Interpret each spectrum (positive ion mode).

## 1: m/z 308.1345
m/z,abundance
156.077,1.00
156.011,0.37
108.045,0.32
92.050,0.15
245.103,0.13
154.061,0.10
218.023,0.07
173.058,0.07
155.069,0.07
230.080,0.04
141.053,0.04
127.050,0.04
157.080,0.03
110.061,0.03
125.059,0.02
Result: Fragments with one fitting formula: 156.077 C6H10N3O2+, 154.061 C6H8N3O2+, 108.045 C6H6NO+, 92.050 C6H6N+. Eluted at 4.4 min.

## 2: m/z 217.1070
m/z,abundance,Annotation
155.070,1.00,C8H11O3+ loss of C2H6O2
111.045,0.55,
173.082,0.36,C8H13O4+ loss of C2H4O
113.060,0.21,C6H9O2+
83.050,0.20,
127.076,0.16,C7H11O2+ loss of C3H6O3
101.061,0.13,
99.046,0.09,
129.056,0.08,C6H9O3+ loss of C4H8O2
83.038,0.06,
156.075,0.05,
217.104,0.04,
112.046,0.04,
Result: Ion C10H17O5+, likely [M+H]+ of C10H16O5; structure open. A better scan would help confirm this. Confidence 0.83. Eluted at 3.5 min.
Possible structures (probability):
Lactone G (AA-DEG), O=C1CCCCC(=O)OCCOCCO1 as [M+H]+, p=0.30
bis(2-hydroxyethyl) hexanedioate, O=C(CCCCC(=O)OCCO)OCCO as [M+H-H2O]+, p=0.11
not listed, p=0.59

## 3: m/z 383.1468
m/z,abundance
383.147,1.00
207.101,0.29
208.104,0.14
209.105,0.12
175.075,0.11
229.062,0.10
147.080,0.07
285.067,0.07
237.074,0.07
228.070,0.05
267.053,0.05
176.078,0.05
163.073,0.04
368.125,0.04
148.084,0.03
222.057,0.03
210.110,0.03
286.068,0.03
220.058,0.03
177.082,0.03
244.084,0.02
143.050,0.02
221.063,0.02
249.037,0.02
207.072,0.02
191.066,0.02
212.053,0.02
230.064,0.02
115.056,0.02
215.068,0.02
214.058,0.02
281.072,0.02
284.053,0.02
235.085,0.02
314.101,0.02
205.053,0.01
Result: Ion formula C20H24NaO6+; adduct and structure open. This ion alone may not settle the call. Eluted at 5.6 min.

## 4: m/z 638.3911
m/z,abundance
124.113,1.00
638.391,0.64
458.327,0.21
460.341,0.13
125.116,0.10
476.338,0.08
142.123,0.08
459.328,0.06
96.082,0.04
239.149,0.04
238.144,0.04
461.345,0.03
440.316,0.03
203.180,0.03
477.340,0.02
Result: Neutral losses: C6H12O6 to 458.327. Fragments with one fitting formula: 142.123 C8H16NO+, 124.113 C8H14N+. Eluted at 4.3 min.

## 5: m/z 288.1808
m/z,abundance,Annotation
227.128,1.00,C12H19O4+ loss of C2H7NO
137.096,0.27,C9H13O+
127.077,0.17,
228.130,0.14,
109.063,0.13,
101.060,0.12,C5H9O2+
165.094,0.12,
215.025,0.11,
109.101,0.08,C8H13+
187.028,0.06,
99.044,0.06,C5H7O2+
113.061,0.05,
123.116,0.05,
205.042,0.05,
286.202,0.04,
149.013,0.04,
131.002,0.04,
166.095,0.04,
Result: Best ion formula, uncertain: C14H26NO5+. Confidence 0.84. Eluted at 3.7 min.

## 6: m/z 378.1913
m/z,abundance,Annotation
207.102,1.00,C12H15O3+
175.076,0.18,C11H11O2+
208.105,0.11,
147.081,0.08,C10H11O+
181.086,0.03,
176.079,0.02,
115.055,0.02,
143.049,0.02,
Result: Ion C20H28NO6+, likely [M+NH4]+ of C20H24O6; structure open. Confidence 0.76. Eluted at 5.6 min.
Possible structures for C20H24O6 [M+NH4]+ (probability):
COc1cc(C2CC(C)c3cc(OC)c(O)c(OC)c32)cc(OC)c1O, p=0.18
COc1cc(C=CC(C)c2cc(OC)c(O)c(OC)c2)cc(OC)c1O, p=0.09
COc1cc(C2CCCc3cc(OC)c(O)c(OC)c32)cc(OC)c1O (in silico), p=0.03
not listed, p=0.70

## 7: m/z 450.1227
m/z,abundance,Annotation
357.132,1.00,C20H21O6+ loss of CH3NO2S
325.107,0.85,C19H17O5+
358.139,0.77,
326.113,0.49,
342.111,0.22,C19H18O6+•
311.091,0.22,C18H15O5+
359.143,0.20,
297.114,0.19,C18H17O4+
293.081,0.19,C18H13O4+
343.117,0.17,C19H19O6+
265.086,0.17,C17H13O3+
327.119,0.12,
307.096,0.09,C19H15O4+
299.090,0.08,
294.088,0.08,
298.119,0.08,
282.090,0.07,
296.101,0.07,
389.107,0.07,C20H21O6S+ loss of CH3NO2
327.092,0.06,
266.094,0.05,
344.120,0.05,
237.088,0.05,
281.080,0.05,
310.084,0.05,
295.097,0.05,C18H15O4+
287.062,0.05,
247.078,0.04,
312.097,0.04,
222.068,0.04,
219.084,0.04,
275.078,0.04,
250.062,0.04,
235.078,0.03,
374.085,0.03,
220.091,0.03,
Result: Best ion formula, uncertain: C21H24NO8S+. Confidence 0.54. Eluted at 4.2 min.

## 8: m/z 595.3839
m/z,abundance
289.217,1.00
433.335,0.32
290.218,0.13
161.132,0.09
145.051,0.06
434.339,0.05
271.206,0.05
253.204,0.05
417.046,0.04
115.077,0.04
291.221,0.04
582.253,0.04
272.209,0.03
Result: Fragments with one fitting formula: 161.132 C12H17+, 145.051 C7H5N4+. Eluted at 4.7 min.

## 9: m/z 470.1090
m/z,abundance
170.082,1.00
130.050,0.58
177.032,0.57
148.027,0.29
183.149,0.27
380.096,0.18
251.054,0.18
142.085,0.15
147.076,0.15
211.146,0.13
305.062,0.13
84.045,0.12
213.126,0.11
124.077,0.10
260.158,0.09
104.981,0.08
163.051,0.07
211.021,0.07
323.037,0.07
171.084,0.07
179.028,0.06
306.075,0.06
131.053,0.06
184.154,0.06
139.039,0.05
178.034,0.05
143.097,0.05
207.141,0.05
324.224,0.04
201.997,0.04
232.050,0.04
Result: Fragments with one fitting formula: 170.082 C8H12NO3+, 147.076 C5H11N2O3+, 139.039 C7H7O3+, 130.050 C5H8NO3+. Eluted at 3.2 min.

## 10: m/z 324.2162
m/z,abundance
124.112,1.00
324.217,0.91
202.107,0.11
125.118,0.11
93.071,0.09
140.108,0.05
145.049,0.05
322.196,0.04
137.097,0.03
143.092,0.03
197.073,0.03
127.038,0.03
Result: Tentative formulas, best first: C18H30NO4+, score 0.39. Fragments with one fitting formula: 124.112 C8H14N+. Eluted at 4.1 min.

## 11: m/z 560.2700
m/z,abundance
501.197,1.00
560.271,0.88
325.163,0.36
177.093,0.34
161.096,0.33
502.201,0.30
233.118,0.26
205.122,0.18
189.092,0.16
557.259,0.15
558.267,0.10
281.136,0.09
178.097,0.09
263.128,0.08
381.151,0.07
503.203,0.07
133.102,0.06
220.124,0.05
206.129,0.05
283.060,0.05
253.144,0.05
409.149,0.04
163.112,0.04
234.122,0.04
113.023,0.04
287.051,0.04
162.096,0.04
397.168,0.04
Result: Neutral losses: C3H9N to 501.197. Fragments with one fitting formula: 133.102 C10H13+. Eluted at 3.8 min.

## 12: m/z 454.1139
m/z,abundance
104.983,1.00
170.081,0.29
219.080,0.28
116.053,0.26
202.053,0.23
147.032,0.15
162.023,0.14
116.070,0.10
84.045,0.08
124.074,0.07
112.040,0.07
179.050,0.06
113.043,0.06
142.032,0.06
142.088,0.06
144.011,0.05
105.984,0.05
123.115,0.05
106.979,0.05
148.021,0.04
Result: Tentative formulas, best first: C24H24NO4S2+, score 0.23. Fragments with one fitting formula: 170.081 C8H12NO3+, 116.070 C5H10NO2+, 112.040 C5H6NO2+, 84.045 C4H6NO+. Eluted at 4.5 min.

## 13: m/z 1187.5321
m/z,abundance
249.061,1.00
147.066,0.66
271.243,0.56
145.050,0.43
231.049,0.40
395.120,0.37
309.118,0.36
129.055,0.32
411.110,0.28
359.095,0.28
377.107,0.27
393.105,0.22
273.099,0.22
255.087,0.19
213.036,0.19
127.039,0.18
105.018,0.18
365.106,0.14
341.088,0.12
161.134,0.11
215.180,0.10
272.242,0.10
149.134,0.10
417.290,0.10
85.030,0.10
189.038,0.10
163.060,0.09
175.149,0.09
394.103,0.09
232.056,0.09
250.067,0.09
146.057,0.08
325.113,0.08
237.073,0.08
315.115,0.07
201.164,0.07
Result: Fragments with one fitting formula: 147.066 C6H11O4+, 129.055 C6H9O3+, 105.018 C3H5O4+. Eluted at 4.9 min.

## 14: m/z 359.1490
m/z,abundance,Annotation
205.086,1.00,C12H13O3+
190.063,0.27,C11H10O3+•
145.065,0.16,C10H9O+
206.090,0.08,
117.072,0.07,
127.040,0.06,C6H7O3+
155.061,0.05,
144.059,0.04,
191.067,0.04,
115.054,0.04,
173.062,0.03,
175.074,0.03,
116.062,0.03,
359.151,0.02,precursor
327.120,0.02,
160.051,0.02,
Result: Ion C20H23O6+, likely [M+H]+ of C20H22O6; structure open. Confidence 0.78. Eluted at 5.5 min.

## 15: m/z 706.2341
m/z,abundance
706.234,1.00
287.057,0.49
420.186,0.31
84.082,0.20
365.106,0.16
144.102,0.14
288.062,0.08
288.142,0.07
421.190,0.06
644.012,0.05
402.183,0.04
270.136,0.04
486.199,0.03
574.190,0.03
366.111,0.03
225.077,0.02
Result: Ion C33H40NO16+, likely [M+H]+ of C33H39NO16; structure open. Eluted at 3.8 min.

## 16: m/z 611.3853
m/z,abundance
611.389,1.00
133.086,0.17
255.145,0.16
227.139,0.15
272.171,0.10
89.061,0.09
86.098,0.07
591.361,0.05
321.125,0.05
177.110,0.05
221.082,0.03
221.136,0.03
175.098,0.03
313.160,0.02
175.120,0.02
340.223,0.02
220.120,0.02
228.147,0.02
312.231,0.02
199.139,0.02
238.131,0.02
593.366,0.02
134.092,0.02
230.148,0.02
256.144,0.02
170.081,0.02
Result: Fragments with one fitting formula: 170.081 C8H12NO3+, 133.086 C6H13O3+. Commonly read as 133.086 (polyethylene glycol unit), though other structures fit. Eluted at 3.9 min.

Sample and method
Source given for the study: food metagenome
Acquired on: maXis
Preparation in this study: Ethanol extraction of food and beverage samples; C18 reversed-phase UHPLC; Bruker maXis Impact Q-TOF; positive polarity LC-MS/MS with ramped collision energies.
Run details: method: C18 RP-UHPLC, Bruker maXis Impact Q-TOF, positive mode LC-MS/MS; extract: ethanol; material: food and beverage
Title: Global Foodomics dataset 3500
Repository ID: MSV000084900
